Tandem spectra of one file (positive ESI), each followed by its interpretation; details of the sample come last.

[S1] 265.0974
- mass=55.0541, height=5 C4H7+
- mass=69.0699, height=4
- mass=122.0708, height=4
- mass=123.0457, height=4
- mass=167.7989, height=4
- mass=185.0727, height=6
- mass=206.0843, height=58 C14H10N2+•
- mass=207.0920, height=12 C14H11N2+ (loss of C2H2O2)
- mass=219.0921, height=5 C15H11N2+ (loss of CH2O2)
- mass=223.1136, height=4
- mass=235.0865, height=6 C15H11N2O+ (loss of CH2O)
- mass=247.0873, height=20 C16H11N2O+ (loss of H2O)
- mass=265.0981, height=100 precursor
Call: [M+H]+ of C16H12N2O2, probably Perlolyrine, OCc1ccc(-c2nccc3c2[nH]c2ccccc23)o1. (p = 0.72). RT = 4.5 min.
Ranked candidates for C16H12N2O2 [M+H]+: Perlolyrine, OCc1ccc(-c2nccc3c2[nH]c2ccccc23)o1: 72%; not listed: 28%

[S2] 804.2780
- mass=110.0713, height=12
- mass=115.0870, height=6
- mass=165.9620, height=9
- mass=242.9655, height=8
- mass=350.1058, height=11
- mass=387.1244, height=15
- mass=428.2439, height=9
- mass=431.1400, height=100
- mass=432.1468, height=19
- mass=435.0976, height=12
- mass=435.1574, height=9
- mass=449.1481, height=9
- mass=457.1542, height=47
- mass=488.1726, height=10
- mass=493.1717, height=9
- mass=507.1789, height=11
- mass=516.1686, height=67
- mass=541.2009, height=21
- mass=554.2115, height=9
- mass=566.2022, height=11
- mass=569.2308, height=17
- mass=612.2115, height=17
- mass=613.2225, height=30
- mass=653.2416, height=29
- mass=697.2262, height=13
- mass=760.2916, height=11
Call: Fragments with one fitting formula: 115.0870 C5H11N2O+, 110.0713 C5H8N3+. No formula scored well. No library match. RT = 4.7 min

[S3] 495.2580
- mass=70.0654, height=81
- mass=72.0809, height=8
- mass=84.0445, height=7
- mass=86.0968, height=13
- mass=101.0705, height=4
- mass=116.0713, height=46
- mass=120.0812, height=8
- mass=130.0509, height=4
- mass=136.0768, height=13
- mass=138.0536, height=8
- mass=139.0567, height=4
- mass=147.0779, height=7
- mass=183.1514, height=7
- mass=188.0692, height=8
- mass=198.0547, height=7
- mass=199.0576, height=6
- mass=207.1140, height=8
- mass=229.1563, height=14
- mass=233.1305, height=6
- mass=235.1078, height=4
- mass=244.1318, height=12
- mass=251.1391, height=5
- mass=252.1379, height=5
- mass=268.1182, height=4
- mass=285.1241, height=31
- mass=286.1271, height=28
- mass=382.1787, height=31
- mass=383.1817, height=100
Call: Fragments with one fitting formula: 120.0812 C8H10N+, 86.0968 C5H12N+, 84.0445 C4H6NO+, 72.0809 C4H10N+, 70.0654 C4H8N+. Often a marker: 70.0654 (proline immonium); isomers are possible. No formula scored well. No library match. RT = 4.8 min

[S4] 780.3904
- mass=409.2245, height=9
- mass=410.2271, height=11
- mass=437.2197, height=4
- mass=438.2206, height=3
- mass=455.2299, height=2
- mass=456.2318, height=4
- mass=512.2215, height=5
- mass=552.2834, height=12
- mass=553.2856, height=31
- mass=611.2833, height=3
- mass=635.3215, height=2
- mass=636.3222, height=16
- mass=664.3168, height=6
- mass=681.3254, height=18 C34H45N6O9+ (loss of C3H10NNaO)
- mass=682.3283, height=100 C34H49N3NaO10+ (loss of C3H6N4)
Call: C37H55N7NaO10+; most likely C37H55N7O10 as [M+Na]+. No structure assigned. Class: Carboxylic acids and derivatives. This scan alone may not settle the call. (p = 0.89). RT = 4.9 min.
Ranked candidates for C37H55N7O10 [M+Na]+: CC(NC(=O)C(N)C(C)C)C(=O)N1CCCC1C(=O)NC(Cc1ccccc1)C(=O)N1CCCC1C(=O)NC(CCC(=O)O)C(=O)NC(C(=O)O)C(C)C (in silico): 17%; not listed: 83%

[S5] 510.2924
- mass=70.0650, height=100 C4H8N+
- mass=74.0599, height=4 C3H8NO+
- mass=86.0962, height=12 C5H12N+
- mass=88.0629, height=3
- mass=116.0703, height=4 C5H10NO2+
- mass=120.0806, height=13 C8H10N+
- mass=129.1019, height=6 C6H13N2O+
- mass=167.0817, height=4
- mass=183.0759, height=3
- mass=183.1496, height=27 C10H19N2O+
- mass=185.0905, height=5
- mass=217.1346, height=4
- mass=226.1560, height=4
- mass=266.1148, height=13 C14H18O5+•
- mass=279.3068, height=3
- mass=351.2043, height=28 C19H29NO5+•
- mass=433.7318, height=4
Call: Best ion formula, uncertain: C24H40N5O7+. This ion alone may not settle the call. (p = 0.80). RT = 4.9 min

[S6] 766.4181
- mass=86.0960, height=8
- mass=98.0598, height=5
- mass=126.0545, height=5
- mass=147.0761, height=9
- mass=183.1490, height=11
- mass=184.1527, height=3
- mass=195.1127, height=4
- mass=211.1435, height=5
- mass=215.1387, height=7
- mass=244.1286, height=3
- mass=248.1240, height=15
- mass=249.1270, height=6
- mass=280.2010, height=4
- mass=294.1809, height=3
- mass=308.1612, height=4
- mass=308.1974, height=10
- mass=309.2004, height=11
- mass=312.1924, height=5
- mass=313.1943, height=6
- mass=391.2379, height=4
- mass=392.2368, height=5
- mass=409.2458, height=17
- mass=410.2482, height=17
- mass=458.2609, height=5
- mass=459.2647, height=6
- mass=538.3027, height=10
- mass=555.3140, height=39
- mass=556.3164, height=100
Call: Fragments with one fitting formula: 147.0761 C5H11N2O3+, 98.0598 C5H8NO+, 86.0960 C5H12N+. No formula scored well. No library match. RT = 5.0 min

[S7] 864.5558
- mass=130.0499, height=5 C5H8NO3+
- mass=147.0764, height=9 C5H11N2O3+
- mass=169.1320, height=5
- mass=183.1494, height=7 C10H19N2O+
- mass=185.1650, height=17 C10H21N2O+
- mass=186.1679, height=7
- mass=197.1291, height=6 C10H17N2O2+
- mass=211.1447, height=7 C11H19N2O2+
- mass=213.1598, height=23 C11H21N2O2+
- mass=214.1629, height=8
- mass=244.1295, height=100
- mass=245.1329, height=27
- mass=267.2068, height=4
- mass=310.2126, height=13 C16H28N3O3+
- mass=311.2158, height=5
- mass=312.2290, height=22 C16H30N3O3+
- mass=313.2322, height=14 C12H27N9O+•
- mass=409.2842, height=6 C26H37N2O2+
- mass=410.2872, height=9
- mass=426.3152, height=8
- mass=440.2524, height=22
- mass=441.2550, height=22
- mass=509.3510, height=7
- mass=523.3683, height=6
- mass=553.3405, height=4
- mass=621.4355, height=7
- mass=622.4377, height=19
- mass=625.3323, height=7 C27H45N8O9+
Call: C42H74N9O10+; most likely C42H73N9O10 as [M+H]+. No structure assigned. This scan alone may not settle the call. (p = 0.87). RT = 5.0 min

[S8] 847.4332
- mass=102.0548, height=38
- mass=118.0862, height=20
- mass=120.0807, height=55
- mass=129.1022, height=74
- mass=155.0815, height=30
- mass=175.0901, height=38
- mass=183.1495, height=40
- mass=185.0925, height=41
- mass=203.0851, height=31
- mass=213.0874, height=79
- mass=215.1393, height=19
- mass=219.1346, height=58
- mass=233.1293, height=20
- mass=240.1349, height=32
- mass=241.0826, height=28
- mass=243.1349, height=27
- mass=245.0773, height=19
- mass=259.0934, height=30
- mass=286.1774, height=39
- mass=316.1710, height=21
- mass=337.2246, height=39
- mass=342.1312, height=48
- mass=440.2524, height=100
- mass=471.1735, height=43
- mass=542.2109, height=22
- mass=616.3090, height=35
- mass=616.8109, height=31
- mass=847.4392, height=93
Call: Fragments with one fitting formula: 155.0815 C7H11N2O2+, 129.1022 C6H13N2O+, 120.0807 C8H10N+, 118.0862 C5H12NO2+, 102.0548 C4H8NO2+. Often a marker: 120.0807 (phenylalanine immonium); isomers are possible. No formula scored well. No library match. RT = 5.0 min

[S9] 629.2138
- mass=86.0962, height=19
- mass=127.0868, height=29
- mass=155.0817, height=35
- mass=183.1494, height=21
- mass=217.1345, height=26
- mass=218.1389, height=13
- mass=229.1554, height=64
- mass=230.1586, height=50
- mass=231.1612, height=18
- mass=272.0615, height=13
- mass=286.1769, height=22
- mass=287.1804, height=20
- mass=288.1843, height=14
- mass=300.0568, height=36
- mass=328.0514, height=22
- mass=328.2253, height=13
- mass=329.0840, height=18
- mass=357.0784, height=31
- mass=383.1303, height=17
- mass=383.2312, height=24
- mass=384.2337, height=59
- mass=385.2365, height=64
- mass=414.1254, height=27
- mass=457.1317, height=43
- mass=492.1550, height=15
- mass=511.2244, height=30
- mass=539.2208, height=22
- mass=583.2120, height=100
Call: Fragments with one fitting formula: 155.0817 C7H11N2O2+, 127.0868 C6H11N2O+, 86.0962 C5H12N+. Often a marker: 86.0962 (leucine or isoleucine immonium); isomers are possible. No formula scored well. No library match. RT = 5.0 min

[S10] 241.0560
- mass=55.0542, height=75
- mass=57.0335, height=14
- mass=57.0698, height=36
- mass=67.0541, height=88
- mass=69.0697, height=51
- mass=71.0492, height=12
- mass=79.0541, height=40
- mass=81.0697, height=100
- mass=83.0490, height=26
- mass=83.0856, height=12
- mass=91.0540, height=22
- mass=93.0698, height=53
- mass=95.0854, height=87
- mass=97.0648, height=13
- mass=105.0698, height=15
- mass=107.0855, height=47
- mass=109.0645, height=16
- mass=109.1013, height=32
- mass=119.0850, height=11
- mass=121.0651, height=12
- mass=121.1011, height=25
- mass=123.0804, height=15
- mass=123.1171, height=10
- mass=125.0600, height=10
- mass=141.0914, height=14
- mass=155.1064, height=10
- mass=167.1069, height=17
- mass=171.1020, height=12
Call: Ranked ion formulas (unconfirmed): C8H17O4S2+ (92% of fragment height); C7H13O9+ (72% of fragment height). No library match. RT = 5.0 min

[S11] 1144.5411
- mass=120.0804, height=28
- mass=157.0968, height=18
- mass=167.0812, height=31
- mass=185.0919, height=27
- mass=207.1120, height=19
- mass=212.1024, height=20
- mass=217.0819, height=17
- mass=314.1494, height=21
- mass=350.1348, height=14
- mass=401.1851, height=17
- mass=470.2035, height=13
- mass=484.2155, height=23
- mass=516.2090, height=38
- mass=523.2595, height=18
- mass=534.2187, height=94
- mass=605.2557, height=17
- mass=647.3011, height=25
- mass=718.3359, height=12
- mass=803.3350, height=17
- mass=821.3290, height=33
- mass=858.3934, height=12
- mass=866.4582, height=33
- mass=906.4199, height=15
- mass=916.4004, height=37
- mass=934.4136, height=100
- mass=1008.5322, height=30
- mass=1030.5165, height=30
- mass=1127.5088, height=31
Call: Fragments with one fitting formula: 167.0812 C8H11N2O2+, 157.0968 C7H13N2O2+, 120.0804 C8H10N+. Often a marker: 120.0804 (phenylalanine immonium); isomers are possible. No formula scored well. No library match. RT = 5.1 min

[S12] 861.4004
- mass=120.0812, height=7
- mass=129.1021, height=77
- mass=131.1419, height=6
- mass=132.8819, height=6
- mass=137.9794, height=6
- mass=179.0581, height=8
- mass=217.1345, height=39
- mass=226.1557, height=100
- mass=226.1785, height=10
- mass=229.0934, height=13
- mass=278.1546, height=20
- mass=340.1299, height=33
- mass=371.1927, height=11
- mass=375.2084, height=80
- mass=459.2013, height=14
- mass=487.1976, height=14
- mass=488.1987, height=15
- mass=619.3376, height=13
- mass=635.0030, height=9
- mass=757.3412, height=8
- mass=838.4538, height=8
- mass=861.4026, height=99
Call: Fragments with one fitting formula: 129.1021 C6H13N2O+, 120.0812 C8H10N+. No formula scored well. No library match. RT = 5.2 min

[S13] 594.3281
- mass=138.0522, height=2
- mass=237.1210, height=4 C10H18N2NaO3+
- mass=244.1291, height=6 C10H18N3O4+
- mass=285.1211, height=2
- mass=334.1740, height=39 C15H25N3NaO4+
- mass=382.1747, height=4
- mass=435.2371, height=9
- mass=481.2423, height=100
- mass=594.3264, height=73 precursor
Call: Tentatively CC(C)CC(NC(=O)C(Cc1ccccc1)NC(=O)C1CCCN1C(=O)C1CCCN1C(=O)C(N)C(C)C)C(=O)O or a related isomer (C30H45N5O6, [M+Na]+). Class: Polypeptides. (p = 0.52). RT = 5.3 min.
Ranked candidates for C30H45N5O6 [M+Na]+: CC(C)CC(NC(=O)C(Cc1ccccc1)NC(=O)C1CCCN1C(=O)C1CCCN1C(=O)C(N)C(C)C)C(=O)O: 37%; CCC(C)C(NC(=O)C(Cc1ccccc1)NC(=O)C1CCCN1C(=O)C1CCCN1C(=O)C(N)C(C)C)C(=O)O (in silico): 7%; not listed: 56%

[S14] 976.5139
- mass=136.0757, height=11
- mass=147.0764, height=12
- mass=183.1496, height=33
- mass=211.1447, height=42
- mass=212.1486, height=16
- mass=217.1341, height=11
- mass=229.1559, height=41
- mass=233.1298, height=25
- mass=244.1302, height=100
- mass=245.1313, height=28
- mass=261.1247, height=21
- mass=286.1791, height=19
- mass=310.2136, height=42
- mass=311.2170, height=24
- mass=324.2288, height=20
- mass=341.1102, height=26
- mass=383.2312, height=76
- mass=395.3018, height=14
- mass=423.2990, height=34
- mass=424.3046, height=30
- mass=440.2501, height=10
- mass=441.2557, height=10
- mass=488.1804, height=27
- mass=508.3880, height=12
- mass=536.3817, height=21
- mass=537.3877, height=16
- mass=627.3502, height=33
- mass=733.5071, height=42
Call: Fragments with one fitting formula: 147.0764 C5H11N2O3+, 136.0757 C8H10NO+. No formula scored well. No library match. RT = 5.5 min

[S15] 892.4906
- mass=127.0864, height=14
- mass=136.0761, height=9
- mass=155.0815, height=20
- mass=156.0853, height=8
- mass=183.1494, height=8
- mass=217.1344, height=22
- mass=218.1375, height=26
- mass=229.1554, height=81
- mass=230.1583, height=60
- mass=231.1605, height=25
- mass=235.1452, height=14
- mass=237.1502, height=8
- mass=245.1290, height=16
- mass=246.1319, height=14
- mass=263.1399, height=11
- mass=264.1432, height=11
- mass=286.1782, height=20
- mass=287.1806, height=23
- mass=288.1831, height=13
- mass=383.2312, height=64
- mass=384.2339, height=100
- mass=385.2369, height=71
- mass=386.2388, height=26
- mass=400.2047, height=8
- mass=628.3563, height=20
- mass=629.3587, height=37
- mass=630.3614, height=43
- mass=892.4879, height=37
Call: Fragments with one fitting formula: 155.0815 C7H11N2O2+, 136.0761 C8H10NO+, 127.0864 C6H11N2O+. No formula scored well. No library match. RT = 5.6 min

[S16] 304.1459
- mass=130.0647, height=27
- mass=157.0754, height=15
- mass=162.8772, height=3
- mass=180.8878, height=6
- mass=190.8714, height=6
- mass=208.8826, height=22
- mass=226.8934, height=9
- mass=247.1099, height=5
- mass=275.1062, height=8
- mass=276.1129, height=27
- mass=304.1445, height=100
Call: Losses from the precursor: C2H4 to 276.1129. Fragments with one fitting formula: 157.0754 C10H9N2+, 130.0647 C9H8N+. Often a marker: 130.0647 (indole methylene); isomers are possible. No formula scored well. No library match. RT = 5.9 min

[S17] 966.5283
- mass=98.0602, height=2
- mass=126.0547, height=2
- mass=169.1339, height=10 C9H17N2O+
- mass=195.1122, height=2
- mass=197.1288, height=3
- mass=229.1562, height=3
- mass=263.1394, height=36 C14H19N2O3+
- mass=292.1302, height=4
- mass=310.1410, height=4
- mass=360.1387, height=2
- mass=360.1918, height=100
- mass=360.2441, height=2
- mass=381.2145, height=8
- mass=409.2088, height=13
- mass=459.2590, height=3
- mass=480.2803, height=4
- mass=508.2754, height=15
- mass=607.3435, height=5
Call: C48H72N9O12+; most likely C48H71N9O12 as [M+H]+. No structure assigned. (p = 0.72). RT = 6.0 min

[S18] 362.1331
- mass=91.0541, height=90 C7H7+
- mass=92.9476, height=4
- mass=132.0442, height=5 C8H6NO+
- mass=180.1960, height=4
- mass=189.0672, height=4
- mass=215.1183, height=8 C13H15N2O+ (loss of C8H5NS)
- mass=221.1078, height=100 C15H13N2+ (loss of C6H7NOS)
- mass=245.0753, height=16
- mass=246.0823, height=9
- mass=270.2077, height=18
- mass=362.1333, height=33 precursor
Call: Best ion formula, uncertain: C21H20N3OS+. (p = 0.52). RT = 6.1 min

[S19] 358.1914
- mass=69.0698, height=4
- mass=86.0960, height=25 C5H12N+
- mass=91.0539, height=7 C7H7+
- mass=230.0964, height=23 C17H12N+ (loss of C6H12N2O)
- mass=244.0766, height=3
- mass=258.0910, height=10 C18H12NO+ (loss of C5H12N2)
- mass=265.0734, height=3
- mass=273.1029, height=7 C18H13N2O+ (loss of C5H11N)
- mass=285.0645, height=2
- mass=285.1025, height=100 C19H13N2O+ (loss of C4H11N)
- mass=285.1388, height=4 C20H17N2+ (loss of C3H7NO)
- mass=341.1650, height=34 C23H21N2O+ (loss of NH3)
- mass=358.1910, height=26 precursor
Call: Best ion formula, uncertain: C23H24N3O+. (p = 0.73). RT = 6.2 min

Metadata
Organism: Escherichia coli
MS platform: Orbitrap ID-X
Extract: methanol pellet extraction
Medium: LB
Method: Orbitrap ID-X LC-MS/MS
Title: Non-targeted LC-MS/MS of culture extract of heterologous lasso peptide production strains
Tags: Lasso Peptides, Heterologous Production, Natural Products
